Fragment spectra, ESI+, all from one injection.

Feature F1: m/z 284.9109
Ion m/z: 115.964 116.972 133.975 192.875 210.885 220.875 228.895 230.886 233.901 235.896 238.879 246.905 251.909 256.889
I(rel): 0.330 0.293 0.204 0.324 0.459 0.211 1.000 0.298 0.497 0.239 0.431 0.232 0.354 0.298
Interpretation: Reads as inorganic or metal-containing ion. It comes off at 11.1 min.

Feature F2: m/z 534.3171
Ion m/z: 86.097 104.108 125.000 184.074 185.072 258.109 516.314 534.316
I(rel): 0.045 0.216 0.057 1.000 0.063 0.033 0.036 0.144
ann: [C5H12N+] [C5H14NO+] [C2H6O4P+] [C5H15NO4P+] - - - [C26H49NO8P+ precursor]
Interpretation: Likely the lipid PC 18:2 (C26H48NO8P, [M+H]+). It comes off at 6.0 min.

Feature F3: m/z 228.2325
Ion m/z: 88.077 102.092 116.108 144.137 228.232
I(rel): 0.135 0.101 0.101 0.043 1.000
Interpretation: The ion is C14H30NO+. This scan alone may not settle the call. It comes off at 7.5 min.

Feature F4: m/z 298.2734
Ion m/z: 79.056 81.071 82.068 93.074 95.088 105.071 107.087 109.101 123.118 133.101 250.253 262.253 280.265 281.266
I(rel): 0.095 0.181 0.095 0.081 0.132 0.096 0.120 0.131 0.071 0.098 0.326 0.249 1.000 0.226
ann: - [C6H9+] - - - [C8H9+ loss of C10H27NO2] [C8H11+ loss of C10H25NO2] [C8H13+ loss of C10H23NO2] [C9H15+ loss of C9H21NO2] [C10H13+ loss of C8H23NO2] [C17H32N+ loss of CH4O2] [C18H32N+ loss of 2 H2O] [C18H34NO+ loss of H2O] -
Interpretation: A weak lead: SPB 18:2;O2, C18H35NO2, [M+H]+. It comes off at 6.3 min.

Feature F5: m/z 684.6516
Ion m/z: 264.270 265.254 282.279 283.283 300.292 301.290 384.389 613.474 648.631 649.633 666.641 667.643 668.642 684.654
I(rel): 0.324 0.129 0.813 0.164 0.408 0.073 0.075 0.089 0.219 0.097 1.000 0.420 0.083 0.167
ann: [C18H34N+] [C18H33O+] [C18H36NO+] - [C18H38NO2+] [C22H37+] - - [C42H82NO3+ loss of 2 H2O] - [C42H84NO4+ loss of H2O] - - [C42H86NO5+ precursor]
Interpretation: A weak lead: Cer 42:0;O4, C42H85NO5, [M+H]+. It comes off at 11.6 min.

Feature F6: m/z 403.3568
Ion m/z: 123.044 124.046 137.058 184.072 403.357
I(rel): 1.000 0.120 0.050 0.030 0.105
ann: [C7H7O2+] - - - [C27H47O2+ precursor]
Interpretation: Ion C27H47O2+, likely [M+H]+ of C27H46O2; structure open. It comes off at 10.1 min.
Structure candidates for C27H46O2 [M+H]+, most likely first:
  CCCCCCCCCCCCCCCCCCCCCC1=CC(=O)C=CC1=O (in silico) (0.14)
  2-henicos-1-enylbenzene-1,3-diol, CCCCCCCCCCCCCCCCCCCC=Cc1c(O)cccc1O (0.06)
  something else (0.80)

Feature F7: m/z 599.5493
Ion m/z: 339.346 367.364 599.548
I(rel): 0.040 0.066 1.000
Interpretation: Best ion formula, uncertain: C37H72N2NaO2+. This ion alone may not settle the call. It comes off at 11.3 min.

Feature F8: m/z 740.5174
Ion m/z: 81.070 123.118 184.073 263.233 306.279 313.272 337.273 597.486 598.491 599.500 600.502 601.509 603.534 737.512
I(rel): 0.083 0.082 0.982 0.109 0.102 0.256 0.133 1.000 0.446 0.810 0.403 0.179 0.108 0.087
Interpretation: Losses from the precursor: C2H8NO4P to 599.500. By mass alone: 81.070 C6H9+. It comes off at 9.1 min.

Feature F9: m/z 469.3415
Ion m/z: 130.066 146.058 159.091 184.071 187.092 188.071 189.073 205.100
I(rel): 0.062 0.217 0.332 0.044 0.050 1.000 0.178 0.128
ann: [C9H8N+] - [C10H11N2+] - - [C11H10NO2+] - -
Interpretation: A weak lead: FA 18:1 amide of tryptophan, C29H44N2O3, [M+H]+. This scan alone may not settle the call. It comes off at 8.7 min.

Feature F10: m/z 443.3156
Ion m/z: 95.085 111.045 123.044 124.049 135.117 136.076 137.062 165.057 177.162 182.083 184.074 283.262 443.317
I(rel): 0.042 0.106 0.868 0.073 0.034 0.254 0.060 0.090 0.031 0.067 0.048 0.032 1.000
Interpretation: By mass alone: 136.076 C8H10NO+, 111.045 C6H7O2+. It comes off at 7.8 min.

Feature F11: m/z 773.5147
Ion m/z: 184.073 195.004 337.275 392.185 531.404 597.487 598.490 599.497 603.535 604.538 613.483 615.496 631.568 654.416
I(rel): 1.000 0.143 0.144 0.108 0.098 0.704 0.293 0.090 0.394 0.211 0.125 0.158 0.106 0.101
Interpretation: A weak lead: PS 35:3, C41H74NO10P, [M+H]+. The selected precursor is its M+1 isotope peak. It comes off at 9.1 min.

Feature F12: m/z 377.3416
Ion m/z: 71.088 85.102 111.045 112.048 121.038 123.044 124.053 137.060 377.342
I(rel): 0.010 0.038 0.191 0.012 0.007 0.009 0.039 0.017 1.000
ann: - - [C6H7O2+] - - [C7H7O2+] [C7H8O2+•] [C8H9O2+] [C25H45O2+ precursor]
Interpretation: [M+H]+ of C25H44O2; probably 5-Nonadecylresorcinol, CCCCCCCCCCCCCCCCCCCc1cc(O)cc(O)c1 or a near isomer. Class: Phenols. It comes off at 10.1 min.
Structure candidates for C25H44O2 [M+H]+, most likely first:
  5-Nonadecylresorcinol, CCCCCCCCCCCCCCCCCCCc1cc(O)cc(O)c1 (0.75)
  something else (0.25)

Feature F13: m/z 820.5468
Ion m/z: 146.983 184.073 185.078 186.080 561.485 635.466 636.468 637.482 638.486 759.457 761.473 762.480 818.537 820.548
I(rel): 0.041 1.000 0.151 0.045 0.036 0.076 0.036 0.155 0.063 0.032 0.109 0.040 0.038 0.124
ann: [C2H5NaO4P+] - - - - - - - - - [C41H71NaO9P+ loss of C3H9N] - - [C44H80NNaO9P+ precursor]
Interpretation: Best ion formula, uncertain: C44H80NNaO9P+. Class: Glycerophospholipids. It comes off at 9.3 min.

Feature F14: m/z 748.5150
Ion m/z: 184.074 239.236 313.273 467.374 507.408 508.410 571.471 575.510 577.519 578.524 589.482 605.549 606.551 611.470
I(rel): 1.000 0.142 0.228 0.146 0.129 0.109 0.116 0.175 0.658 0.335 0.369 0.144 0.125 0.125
ann: [C5H15NO4P+] - [C19H37O3+] [C28H51O5+] [C31H55O5+] - - - [C37H69O4+ loss of C2H6NO6P] - [C37H65O5+ loss of C2H10NO5P] - - [C35H66NO5P+•]
Interpretation: Best ion formula, uncertain: C39H75NO10P+. Class: Glycerophospholipids. It comes off at 9.0 min.

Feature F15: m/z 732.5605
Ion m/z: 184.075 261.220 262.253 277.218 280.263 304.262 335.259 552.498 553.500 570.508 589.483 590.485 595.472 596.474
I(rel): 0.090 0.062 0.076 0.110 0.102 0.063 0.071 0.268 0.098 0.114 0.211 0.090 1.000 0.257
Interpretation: The ion is C40H78NO10+. It comes off at 9.7 min.

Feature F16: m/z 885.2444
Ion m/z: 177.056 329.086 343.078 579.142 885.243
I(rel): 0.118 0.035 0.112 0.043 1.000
ann: [C10H9O3+] [C12H18NaO9+] [C16H16NaO7+] - [C40H46NaO21+ precursor]
Interpretation: Ion C40H46NaO21+, likely [M+Na]+ of C40H46O21; structure open. It comes off at 5.5 min.
Structure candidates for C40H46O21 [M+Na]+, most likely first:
  COc1cc(C=CC(=O)OCC2OC(COC(C)=O)(OC3OC(COC(C)=O)C(OC(C)=O)C(O)C3OC(C)=O)C(OC(=O)C=Cc3ccc(O)c(OC)c3)C2O)ccc1O (0.30)
  COc1cc(C=CC(=O)OCC2OC(COC(C)=O)(OC3OC(COC(C)=O)C(O)C(OC(C)=O)C3OC(C)=O)C(OC(=O)C=Cc3ccc(O)c(OC)c3)C2O)ccc1O (0.09)
  COc1cc(C=CC(=O)OCC2OC(COC(C)=O)(OC3OC(COC(C)=O)C(OC(C)=O)C(OC(C)=O)C3O)C(OC(=O)C=Cc3ccc(O)c(OC)c3)C2O)ccc1O (0.08)
  COc1cc(C=CC(=O)OCC2OC(CO)(OC3OC(COC(C)=O)C(OC(C)=O)C(OC(C)=O)C3OC(C)=O)C(OC(=O)C=Cc3ccc(O)c(OC)c3)C2O)ccc1O (0.04)
  something else (0.49)

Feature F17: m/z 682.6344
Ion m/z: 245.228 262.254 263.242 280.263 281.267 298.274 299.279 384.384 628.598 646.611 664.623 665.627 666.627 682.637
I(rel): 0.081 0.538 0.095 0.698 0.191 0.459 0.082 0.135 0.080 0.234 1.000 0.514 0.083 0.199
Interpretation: The ion is C42H84NO5+. This scan alone may not settle the call. It comes off at 10.0 min.

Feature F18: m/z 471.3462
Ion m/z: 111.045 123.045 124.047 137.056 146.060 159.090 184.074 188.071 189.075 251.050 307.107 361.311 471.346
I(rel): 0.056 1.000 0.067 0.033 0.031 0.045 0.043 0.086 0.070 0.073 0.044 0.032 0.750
ann: [C6H7O2+] [C7H7O2+] - - - - - - - - - - [C30H47O4+ precursor]
Interpretation: Ion C30H47O4+, likely [M+H]+ of C30H46O4; structure open. Class: Phenols. It comes off at 8.4 min.
Structure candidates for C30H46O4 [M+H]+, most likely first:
  5-[18-(3,5-dihydroxyphenyl)octadecyl]benzene-1,3-diol, Oc1cc(O)cc(CCCCCCCCCCCCCCCCCCc2cc(O)cc(O)c2)c1 (in silico) (0.14)
  something else (0.86)

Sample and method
Source given for the study: food metagenome
Acquired on: maXis
Setting: solid material, frozen
Food category: food_source_complex
Extract: ethanol-water (19:1)
Material: Grain_mixtures_zoo_foods_corn_base
Method: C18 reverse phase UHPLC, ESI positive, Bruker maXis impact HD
Title: GFOP - Food - Beverage - Data set 1
